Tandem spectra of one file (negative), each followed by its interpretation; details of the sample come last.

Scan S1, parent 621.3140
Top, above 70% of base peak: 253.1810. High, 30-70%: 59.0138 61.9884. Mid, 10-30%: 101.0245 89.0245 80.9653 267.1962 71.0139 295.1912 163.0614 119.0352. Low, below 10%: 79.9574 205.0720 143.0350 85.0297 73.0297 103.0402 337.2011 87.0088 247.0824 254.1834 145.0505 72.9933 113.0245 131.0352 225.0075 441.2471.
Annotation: Formula candidates: C30H45N4O10- (score 0.11, explains 91%). Fragments with one fitting formula: 163.0614 C6H11O5-, 119.0352 C4H7O4-, 103.0402 C4H7O3-, 101.0245 C4H5O3-, 89.0245 C3H5O3-, 85.0297 C4H5O2-, 73.0297 C3H5O2-, 71.0139 C3H3O2-, 59.0138 C2H3O2-. CE 27.5.

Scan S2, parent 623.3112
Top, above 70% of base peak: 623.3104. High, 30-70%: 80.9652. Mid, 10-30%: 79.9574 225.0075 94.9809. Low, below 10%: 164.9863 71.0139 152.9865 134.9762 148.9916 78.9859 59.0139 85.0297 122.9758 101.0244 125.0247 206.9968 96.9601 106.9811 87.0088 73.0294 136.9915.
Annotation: Formula candidates: C29H51O12S- (score 0.87, explains 91%). If C29H51O12S-: main product ions: 225.0075 C6H9O7S-, 206.9968 C6H7O6S-, 164.9863 C4H5O5S-, 152.9865 C3H5O5S-, 148.9916 C4H5O4S-, 134.9762 C3H3O4S-, 125.0247 C6H5O3-, 122.9758 C2H3O4S-, 101.0244 C4H5O3-, 94.9809 CH3O3S-, 85.0297 C4H5O2-, 80.9652 HO3S-, 78.9859 CH3O2S-, 71.0139 C3H3O2-, 59.0139 C2H3O2-. CE 27.5.

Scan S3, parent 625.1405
Top, above 70% of base peak: 177.0557 [C10H9O3-]. Mid, 10-30%: 93.0347 [C6H5O-] 147.0453 [C9H7O2-] 109.0297 [C6H5O2-] 359.0982. Low, below 10%: 131.0504 [C9H7O-] 133.0659 [C9H9O-] 265.0360 [C12H9O7-] 159.0450 [C10H7O2-] 119.0502 [C8H7O-] 197.0448 135.0449 [C8H7O2-] 149.0607 [C9H9O2-] 145.0294 [C9H5O2-] 72.9931 [C2HO3-] 118.9986 [C3H3O5-] 178.0588 110.0325 179.0349.
Annotation: Ion C27H29O17-, likely [M-H]- of C27H30O17; structure open. Estimated probability 0.85. CE 27.5.

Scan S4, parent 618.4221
Top, above 70% of base peak: 59.0138 [C2H3O2-] 89.0245 [C3H5O3-] 71.0138 [C3H3O2-] 618.4219 [C32H60NO10- (precursor)]. High, 30-70%: 438.3588 119.0351 [C4H7O4-] 101.0245 [C4H5O3-]. Mid, 10-30%: 113.0246 [C5H5O3-] 456.3695 [C26H50NO5- (loss of C6H10O5)] 179.0562 [C6H11O6-] 253.2538 [C17H33O-] 85.0296 [C4H5O2-]. Low, below 10%: 161.0455 [C6H9O5-] 299.2595 [C18H35O3-] 72.9930 [C2HO3-] 126.0926 [C7H12NO-] 143.0349 [C6H7O4-] 58.0061 439.3637 324.2904 131.0350 [C5H7O4-] 420.3484 [C26H46NO3- (loss of C6H14O7)] 149.0456 [C5H9O5-] 87.0087 [C3H3O3-] 95.0139 [C5H3O2-] 108.0819 [C7H10N-] 83.0138 [C4H3O2-] 281.2481 457.3721.
Annotation: Likely the lipid HexCer 26:1;O4 (C32H61NO10, [M-H]-). Estimated probability 0.87. CE 27.5.

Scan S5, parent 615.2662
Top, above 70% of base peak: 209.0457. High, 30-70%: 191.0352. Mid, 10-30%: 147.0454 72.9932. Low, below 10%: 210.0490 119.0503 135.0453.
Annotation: Fragments with one fitting formula: 119.0503 C8H7O-, 72.9932 C2HO3-. CE 27.5.

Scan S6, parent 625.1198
Top, above 70% of base peak: 177.0558 [C10H9O3-]. Mid, 10-30%: 93.0346 [C6H5O-] 147.0453 [C9H7O2-] 119.0504 [C8H7O-]. Low, below 10%: 159.0455 [C10H7O2-] 149.0608 [C9H9O2-] 133.0659 [C9H9O-] 131.0502 [C9H7O-] 265.0353 [C12H9O7-] 145.0296 [C9H5O2-] 109.0296 [C6H5O2-] 135.0451 [C8H7O2-] 178.0591 163.0404 [C9H7O3-].
Annotation: Best ion formula, uncertain: C30H25O15-. Estimated probability 0.70. CE 27.5.

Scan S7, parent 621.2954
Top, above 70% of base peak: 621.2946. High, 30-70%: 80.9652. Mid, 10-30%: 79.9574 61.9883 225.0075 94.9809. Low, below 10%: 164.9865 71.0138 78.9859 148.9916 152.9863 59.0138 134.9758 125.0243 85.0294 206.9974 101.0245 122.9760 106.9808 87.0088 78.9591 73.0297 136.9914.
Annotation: Fragments with one fitting formula: 85.0294 C4H5O2-, 71.0138 C3H3O2-, 59.0138 C2H3O2-. CE 27.5.

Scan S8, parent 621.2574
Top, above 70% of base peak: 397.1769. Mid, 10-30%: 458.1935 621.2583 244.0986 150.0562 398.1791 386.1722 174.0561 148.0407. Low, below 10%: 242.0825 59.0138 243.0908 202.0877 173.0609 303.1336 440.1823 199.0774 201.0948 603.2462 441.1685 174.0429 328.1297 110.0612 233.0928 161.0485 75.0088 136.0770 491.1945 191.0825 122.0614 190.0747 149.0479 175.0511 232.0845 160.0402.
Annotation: Fragments with one fitting formula: 150.0562 C8H8NO2-, 59.0138 C2H3O2-. CE 27.5.

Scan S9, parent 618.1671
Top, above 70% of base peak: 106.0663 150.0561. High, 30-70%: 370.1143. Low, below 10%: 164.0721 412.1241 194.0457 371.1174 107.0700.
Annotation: Fragments with one fitting formula: 150.0561 C8H8NO2-, 106.0663 C7H8N-. CE 27.5.

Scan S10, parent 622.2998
Top, above 70% of base peak: 78.9591 [O3P-] 171.0065 [C3H8O6P-]. Low, below 10%: 96.9697 [H2O4P-].
Annotation: A weak lead: PS 22:2;O2, C28H50NO12P, [M-H]-. Estimated probability 0.65. CE 27.5.

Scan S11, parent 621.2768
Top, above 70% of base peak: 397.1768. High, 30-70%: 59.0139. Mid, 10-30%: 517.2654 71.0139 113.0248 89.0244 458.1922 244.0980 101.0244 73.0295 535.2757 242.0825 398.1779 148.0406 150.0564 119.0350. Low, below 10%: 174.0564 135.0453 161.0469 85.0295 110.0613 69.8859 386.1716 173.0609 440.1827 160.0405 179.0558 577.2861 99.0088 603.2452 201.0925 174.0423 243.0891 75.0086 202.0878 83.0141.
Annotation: Fragments with one fitting formula: 174.0423 C7H4N5O-, 148.0406 C8H6NO2-, 119.0350 C4H7O4-, 113.0248 C5H5O3-, 110.0613 C6H8NO-, 101.0244 C4H5O3-, 99.0088 C4H3O3-, 89.0244 C3H5O3-, 85.0295 C4H5O2-, 73.0295 C3H5O2-, 71.0139 C3H3O2-, 59.0139 C2H3O2-. CE 27.5.

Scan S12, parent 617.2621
Top, above 70% of base peak: 454.1986 [C24H28N3O6- (loss of C9H9NO2)]. High, 30-70%: 232.0852 [C12H12N2O3-•] 382.1776 [C21H24N3O4-]. Mid, 10-30%: 190.0748 [C10H10N2O2-•] 174.0435 [C9H6N2O2-•] 150.0562 [C8H8NO2-] 617.2598 [C33H37N4O8- (precursor)] 436.1877 [C21H28N2O8-•] 148.0405 [C8H6NO2-] 189.0670 [C10H9N2O2-] 231.0773 [C12H11N2O3-] 244.0827 [C10H14NO6-] 299.1398 59.0139 [C2H3O2-]. Low, below 10%: 149.0486 455.2000 286.0965 175.0508 [C9H7N2O2-] 173.0357 [C9H5N2O2-] 467.1706 437.1720 [C24H25N2O6- (loss of C9H12N2O2)] 161.0483 [C7H5N4O-] 324.1360 [C18H18N3O3-] 164.0354 [C8H6NO3-] 394.1774 [C22H24N3O4-] 599.2525 [C33H35N4O7- (loss of H2O)] 82.0298 [C4H4NO-] 233.0909 201.0791 [C10H9N4O-] 175.0635 [C8H7N4O-] 150.0927 [C9H12NO-] 412.1877 245.0932 [C13H13N2O3-] 200.0715 [C12H10NO2-] 304.1057 [C12H18NO8-] 383.1804.
Annotation: Best ion formula, uncertain: C33H37N4O8-. Estimated probability 0.59. CE 27.5.

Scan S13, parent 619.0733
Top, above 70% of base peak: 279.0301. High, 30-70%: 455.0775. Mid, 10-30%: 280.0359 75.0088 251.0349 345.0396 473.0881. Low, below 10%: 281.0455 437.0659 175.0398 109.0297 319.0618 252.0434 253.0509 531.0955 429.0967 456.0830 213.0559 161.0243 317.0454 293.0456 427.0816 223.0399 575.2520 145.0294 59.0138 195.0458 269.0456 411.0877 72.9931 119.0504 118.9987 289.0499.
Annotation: Fragments with one fitting formula: 109.0297 C6H5O2-, 75.0088 C2H3O3-. CE 27.5.

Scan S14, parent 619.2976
Top, above 70% of base peak: 59.0138 [C2H3O2-] 163.0613 [C6H11O5-]. High, 30-70%: 247.0821 [C10H15O7-] 251.1654 [C15H23O3-] 101.0245 [C4H5O3-] 71.0139 [C3H3O2-] 89.0245 [C3H5O3-]. Mid, 10-30%: 119.0352 [C4H7O4-] 73.0294 [C3H5O2-] 61.9883 103.0401 [C4H7O3-] 293.1762 [C17H25O4-] 207.1754 [C14H23O-] 85.0295 [C4H5O2-] 205.0717 [C8H13O6-] 96.9600 143.0352 [C6H7O4-] 275.1654 [C17H23O3-] 371.2438 87.0087 [C3H3O3-] 113.0244 [C5H5O3-]. Low, below 10%: 131.0349 [C5H7O4-] 58.0059 99.0814 [C6H11O-] 145.0506 [C6H9O4-] 72.9931 [C2HO3-] 307.1041 [C12H19O9-] 125.0973 [C8H13O-] 455.2021 83.0139 [C4H3O2-] 75.0089 [C2H3O3-] 456.2098 247.1695 327.2542 [C19H35O4-] 397.2249 [C21H33O7-] 99.0089 [C4H3O3-].
Annotation: Best ion formula, uncertain: C29H47O14-. Estimated probability 0.79. CE 27.5.

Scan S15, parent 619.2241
Top, above 70% of base peak: 59.0138 [C2H3O2-]. High, 30-70%: 71.0138 [C3H3O2-] 577.3605 113.0246 [C5H5O3-] 101.0245 [C4H5O3-]. Mid, 10-30%: 61.9883 559.3492 85.0296 [C4H5O2-] 89.0245 [C3H5O3-] 447.2245 [C21H35O10- (loss of C6H4O6)] 253.0929 [C9H17O8-] 429.2124 73.0295 [C3H5O2-] 161.0454 [C6H9O5-]. Low, below 10%: 123.0817 [C8H11O-] 125.0248 [C6H5O3-] 489.2312 471.2230 83.0138 [C4H3O2-] 371.2430 143.0353 [C6H7O4-] 99.0089 [C4H3O3-] 97.0296 [C5H5O2-] 96.9602 87.0087 [C3H3O3-] 95.0139 [C5H3O2-] 119.0349 [C4H7O4-] 72.9931 [C2HO3-] 75.0088 [C2H3O3-] 57.0344 83.0501 167.0713 455.2029 397.1396 396.1562 353.2346.
Annotation: Best ion formula, uncertain: C27H39O16-. Estimated probability 0.76. CE 27.5.

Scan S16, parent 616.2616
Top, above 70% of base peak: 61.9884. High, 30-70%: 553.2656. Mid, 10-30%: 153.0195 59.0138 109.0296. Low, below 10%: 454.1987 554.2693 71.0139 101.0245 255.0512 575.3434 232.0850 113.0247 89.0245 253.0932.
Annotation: Fragments with one fitting formula: 153.0195 C7H5O4-, 109.0296 C6H5O2-, 71.0139 C3H3O2-, 59.0138 C2H3O2-. CE 27.5.

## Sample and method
Species named by the depositors: Nephrolepis auriculata
MS platform: Q Exactive
Dataset: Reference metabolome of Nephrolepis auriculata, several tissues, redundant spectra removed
